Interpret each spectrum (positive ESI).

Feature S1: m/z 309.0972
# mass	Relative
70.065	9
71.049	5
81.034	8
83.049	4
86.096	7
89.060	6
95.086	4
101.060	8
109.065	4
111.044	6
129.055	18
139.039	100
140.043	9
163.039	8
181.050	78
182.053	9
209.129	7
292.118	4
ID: Peaks explained: 181.050 C9H9O4+, 139.039 C7H7O3+. Ion formula probably C15H17O7+. Estimated probability 0.88. Elutes at 2.4 min.

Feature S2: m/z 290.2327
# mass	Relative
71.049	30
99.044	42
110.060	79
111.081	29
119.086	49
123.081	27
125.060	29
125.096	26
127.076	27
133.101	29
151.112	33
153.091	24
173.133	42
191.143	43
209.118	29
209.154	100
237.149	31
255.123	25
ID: Fragment formulas: 209.154 C13H21O2+, 191.143 C13H19O+, 173.133 C13H17+, 151.112 C10H15O+, 119.086 C9H11+, 99.044 C5H7O2+. Ion formula probably C15H32NO4+. Estimated probability 0.63. Elutes at 2.4 min.

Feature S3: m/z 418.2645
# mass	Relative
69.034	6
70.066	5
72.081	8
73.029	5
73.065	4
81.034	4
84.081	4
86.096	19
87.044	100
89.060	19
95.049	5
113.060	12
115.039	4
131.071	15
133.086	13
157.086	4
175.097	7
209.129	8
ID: Assigned ions: 131.071 C6H11O3+, 89.060 C4H9O2+, 87.044 C4H7O2+. Ion formula probably C17H40NO10+. Estimated probability 0.59. Elutes at 2.5 min.
Chance of each structure for C17H36O10 [M+NH4]+: COC(O)COCCOCCOCCOCCOCCOCCOCCO, p=0.11 | something else, p=0.89

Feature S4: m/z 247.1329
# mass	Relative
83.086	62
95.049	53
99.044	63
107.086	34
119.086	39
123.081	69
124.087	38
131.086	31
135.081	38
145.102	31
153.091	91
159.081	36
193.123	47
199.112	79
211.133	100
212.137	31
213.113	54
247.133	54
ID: Peaks explained: 199.112 C14H15O+, 153.091 C9H13O2+. Composition C15H19O3+; not identified further. Estimated probability 0.99. Elutes at 2.5 min.

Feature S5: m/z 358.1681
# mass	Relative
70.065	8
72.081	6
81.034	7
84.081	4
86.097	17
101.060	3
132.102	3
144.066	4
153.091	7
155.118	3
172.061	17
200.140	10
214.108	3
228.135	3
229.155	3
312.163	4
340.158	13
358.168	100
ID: Ion formula probably C17H28NO5S+. This scan alone may not settle the call. Estimated probability 0.81. Elutes at 2.5 min.

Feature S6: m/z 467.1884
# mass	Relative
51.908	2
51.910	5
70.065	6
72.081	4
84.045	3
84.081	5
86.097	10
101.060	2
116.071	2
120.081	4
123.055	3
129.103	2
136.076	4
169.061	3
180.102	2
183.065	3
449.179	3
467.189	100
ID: Tentative formulas, best first: C19H27N6O8+, score 0.65. Top candidate: [M+H]+ of C19H26N6O8. If C19H27N6O8+: fragment formulas: 86.097 C5H12N+, 84.081 C5H10N+, 70.065 C4H8N+. Losses from the precursor: H2O to 449.179. Elutes at 2.5 min.

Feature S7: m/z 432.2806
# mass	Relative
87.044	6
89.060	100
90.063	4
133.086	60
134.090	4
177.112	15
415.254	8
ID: Likely Nonaethylene glycol, OCCOCCOCCOCCOCCOCCOCCOCCOCCO (C18H38O10, [M+NH4]+). Estimated probability 0.88. Elutes at 2.5 min.
Chance of each structure for C18H38O10 [M+NH4]+: Nonaethylene glycol, OCCOCCOCCOCCOCCOCCOCCOCCOCCO, p=0.88 | something else, p=0.12

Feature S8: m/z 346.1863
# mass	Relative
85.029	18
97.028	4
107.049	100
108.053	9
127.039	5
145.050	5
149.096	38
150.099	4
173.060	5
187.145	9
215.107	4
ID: Fragment formulas: 149.096 C10H13O+, 107.049 C7H7O+. [M+NH4]+ of C16H24O7; a weak lead is Rhododendrin, CC(CCc1ccc(O)cc1)OC1OC(CO)C(O)C(O)C1O or something close to it. Estimated probability 0.69. Elutes at 2.5 min.
Chance of each structure for C16H24O7 [M+NH4]+: Rhododendrin, CC(CCc1ccc(O)cc1)OC1OC(CO)C(O)C(O)C1O, p=0.69 | CC(O)CCc1ccc(OC2OC(CO)C(O)C(O)C2O)cc1, p=0.06 | something else, p=0.25

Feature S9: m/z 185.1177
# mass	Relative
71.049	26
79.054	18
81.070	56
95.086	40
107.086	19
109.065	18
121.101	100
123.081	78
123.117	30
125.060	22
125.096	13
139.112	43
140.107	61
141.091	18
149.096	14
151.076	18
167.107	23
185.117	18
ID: Main product ions: 123.081 C8H11O+, 121.101 C9H13+, 81.070 C6H9+. C10H17O3+; most likely C10H16O3 as [M+H]+. No structure assigned. Estimated probability 0.80. Elutes at 2.5 min.

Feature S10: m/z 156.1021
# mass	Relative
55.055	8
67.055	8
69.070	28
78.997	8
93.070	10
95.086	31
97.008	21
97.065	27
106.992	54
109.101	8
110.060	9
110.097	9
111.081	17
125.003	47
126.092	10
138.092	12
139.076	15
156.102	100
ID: Assigned ions: 97.065 C6H9O+, 95.086 C7H11+, 69.070 C5H9+. C8H14NO2+; most likely C8H13NO2 as [M+H]+. No structure assigned. Estimated probability 0.80. Elutes at 2.5 min.

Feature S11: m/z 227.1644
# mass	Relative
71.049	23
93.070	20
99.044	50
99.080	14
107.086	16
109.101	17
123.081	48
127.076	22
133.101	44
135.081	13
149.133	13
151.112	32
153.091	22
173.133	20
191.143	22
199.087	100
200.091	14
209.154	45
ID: Peaks explained: 209.154 C13H21O2+, 151.112 C10H15O+, 133.101 C10H13+, 123.081 C8H11O+, 99.044 C5H7O2+, 71.049 C4H7O+. C13H23O3+; most likely C13H22O3 as [M+H]+. No structure assigned. Estimated probability 0.93. Elutes at 2.5 min.

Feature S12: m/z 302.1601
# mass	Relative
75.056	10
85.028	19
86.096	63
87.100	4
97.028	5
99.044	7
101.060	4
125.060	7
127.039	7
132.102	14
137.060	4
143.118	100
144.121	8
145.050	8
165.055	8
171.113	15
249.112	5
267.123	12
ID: Ion formula probably C14H24NO6+. This scan alone may not settle the call. Some main peaks are unassigned, so the spectrum may be mixed. Elutes at 2.5 min.

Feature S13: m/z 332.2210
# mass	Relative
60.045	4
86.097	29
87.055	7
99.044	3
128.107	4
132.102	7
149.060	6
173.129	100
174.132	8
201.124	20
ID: Small ions: 132.102 C6H14NO2+, 87.055 C3H7N2O+, 86.097 C5H12N+. Possible markers: 86.097 (leucine or isoleucine immonium). Elutes at 2.5 min.

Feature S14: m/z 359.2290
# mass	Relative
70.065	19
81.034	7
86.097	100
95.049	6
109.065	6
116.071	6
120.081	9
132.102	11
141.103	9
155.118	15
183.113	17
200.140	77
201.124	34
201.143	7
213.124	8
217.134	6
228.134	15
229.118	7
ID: Fragment formulas: 200.140 C9H18N3O2+, 86.097 C5H12N+. [M+H]+ of C16H30N4O5; a weak lead is Asn-Leu-Ile, CCC(C)C(NC(=O)C(CC(C)C)NC(=O)C(N)CC(N)=O)C(=O)O or something close to it. Estimated probability 0.52. Elutes at 2.5 min.

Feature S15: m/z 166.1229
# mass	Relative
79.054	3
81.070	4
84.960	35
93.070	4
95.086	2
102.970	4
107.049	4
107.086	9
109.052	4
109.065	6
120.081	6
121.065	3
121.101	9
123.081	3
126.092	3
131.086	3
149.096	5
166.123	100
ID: Peaks explained: 121.101 C9H13+, 109.065 C7H9O+, 107.086 C8H11+. Composition C10H16NO+; not identified further. Estimated probability 0.93. Elutes at 2.6 min.

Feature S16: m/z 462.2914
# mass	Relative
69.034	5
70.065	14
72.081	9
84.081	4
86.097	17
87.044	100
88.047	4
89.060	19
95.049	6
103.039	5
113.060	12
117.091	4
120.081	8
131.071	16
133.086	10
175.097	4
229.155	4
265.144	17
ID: C19H44NO11+; most likely C19H40O11 as [M+NH4]+. No structure assigned. This scan alone may not settle the call. Estimated probability 0.91. Elutes at 2.6 min.
Chance of each structure for C19H40O11 [M+NH4]+: OCCOCCOCCOCCOCC(O)COCCOCCOCCOCCO (in silico), p=0.05 | OCCOCCOCCOCCOCCOCC(O)COCCOCCOCCO (in silico), p=0.05 | something else, p=0.90

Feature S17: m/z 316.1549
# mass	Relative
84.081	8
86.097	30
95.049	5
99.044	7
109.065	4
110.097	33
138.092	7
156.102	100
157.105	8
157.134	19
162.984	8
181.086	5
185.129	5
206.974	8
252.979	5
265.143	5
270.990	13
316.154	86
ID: Tentative formulas, best first: C18H22NO4+, score 0.85. Top candidate: [M+H]+ of C18H21NO4. If C18H22NO4+: fragment formulas: 156.102 C8H14NO2+, 110.097 C7H12N+, 86.097 C5H12N+, 84.081 C5H10N+. Elutes at 2.6 min.

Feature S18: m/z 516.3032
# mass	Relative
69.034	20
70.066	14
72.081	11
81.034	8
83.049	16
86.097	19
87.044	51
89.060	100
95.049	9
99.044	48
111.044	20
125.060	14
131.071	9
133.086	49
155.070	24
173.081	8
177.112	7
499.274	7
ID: Peaks explained: 133.086 C6H13O3+, 99.044 C5H7O2+, 89.060 C4H9O2+, 87.044 C4H7O2+. Ion formula probably C22H46NO12+. Estimated probability 0.69. Elutes at 2.6 min.
Chance of each structure for C22H42O12 [M+NH4]+: OCCOCCOCCOCCOC1COC2C(OCCOCCOCCOCCO)COC12, p=0.28 | O=C(CCCCC(=O)OCCOCCOCCOCCO)OCCOCCOCCOCCO, p=0.06 | OCCOCCOCCOCCOCCOC1COC2C(OCCOCCOCCO)COC12 (in silico), p=0.03 | something else, p=0.63

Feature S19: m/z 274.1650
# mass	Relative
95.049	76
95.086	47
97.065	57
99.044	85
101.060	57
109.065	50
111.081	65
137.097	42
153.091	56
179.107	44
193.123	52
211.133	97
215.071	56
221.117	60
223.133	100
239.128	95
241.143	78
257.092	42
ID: Peaks explained: 239.128 C13H19O4+, 211.133 C12H19O3+. Composition C13H24NO5+; not identified further. Estimated probability 0.97. Elutes at 2.6 min.

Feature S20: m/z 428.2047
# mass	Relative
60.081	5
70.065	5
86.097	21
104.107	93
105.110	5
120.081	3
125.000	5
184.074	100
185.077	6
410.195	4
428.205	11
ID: Main product ions: 184.074 C5H15NO4P+, 104.107 C5H14NO+, 86.097 C5H12N+. Likely the lipid LPC 9:1;O2 (C17H34NO9P, [M+H]+). Estimated probability 0.78. Elutes at 2.6 min.

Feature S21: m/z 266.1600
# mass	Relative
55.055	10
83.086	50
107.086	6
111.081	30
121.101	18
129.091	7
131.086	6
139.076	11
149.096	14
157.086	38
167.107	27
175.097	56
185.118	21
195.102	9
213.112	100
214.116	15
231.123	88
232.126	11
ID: Main product ions: 231.123 C11H19O5+, 213.112 C11H17O4+, 175.097 C8H15O4+, 83.086 C6H11+. A weak lead: MG 8:1;O2, C11H20O6, [M+NH4]+. Estimated probability 0.79. Elutes at 2.6 min.

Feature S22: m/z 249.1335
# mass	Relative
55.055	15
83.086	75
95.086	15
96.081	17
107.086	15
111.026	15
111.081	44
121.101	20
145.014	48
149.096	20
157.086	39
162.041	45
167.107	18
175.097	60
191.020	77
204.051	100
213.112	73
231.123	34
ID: Fragments: 213.112 C11H17O4+, 175.097 C8H15O4+, 83.086 C6H11+. Composition C11H21O6+; not identified further. Estimated probability 1.00. Elutes at 2.6 min.

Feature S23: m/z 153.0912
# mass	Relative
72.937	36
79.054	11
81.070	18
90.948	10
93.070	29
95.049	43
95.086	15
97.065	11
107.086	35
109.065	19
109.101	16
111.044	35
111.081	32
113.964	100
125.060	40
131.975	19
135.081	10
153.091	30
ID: C9H13O2+; most likely C9H12O2 as [M+H]+. No structure assigned. Estimated probability 0.77. Elutes at 2.6 min.

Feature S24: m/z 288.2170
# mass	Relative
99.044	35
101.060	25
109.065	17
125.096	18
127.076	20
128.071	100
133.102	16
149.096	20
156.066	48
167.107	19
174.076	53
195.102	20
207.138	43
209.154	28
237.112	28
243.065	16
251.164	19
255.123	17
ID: Main product ions: 174.076 C7H12NO4+, 128.071 C6H10NO2+. Ion formula probably C15H30NO4+. Estimated probability 0.56. Elutes at 2.6 min.

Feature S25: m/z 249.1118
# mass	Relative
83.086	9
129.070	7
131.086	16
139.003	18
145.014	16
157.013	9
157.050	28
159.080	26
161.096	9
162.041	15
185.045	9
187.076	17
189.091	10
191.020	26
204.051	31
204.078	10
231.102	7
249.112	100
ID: Main product ions: 187.076 C12H11O2+, 159.080 C11H11O+, 157.050 C7H9O4+. Ion formula probably C14H17O4+. Estimated probability 0.78. Elutes at 2.6 min.

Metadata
Sample origin: Homo sapiens
MS platform: Q Exactive
Study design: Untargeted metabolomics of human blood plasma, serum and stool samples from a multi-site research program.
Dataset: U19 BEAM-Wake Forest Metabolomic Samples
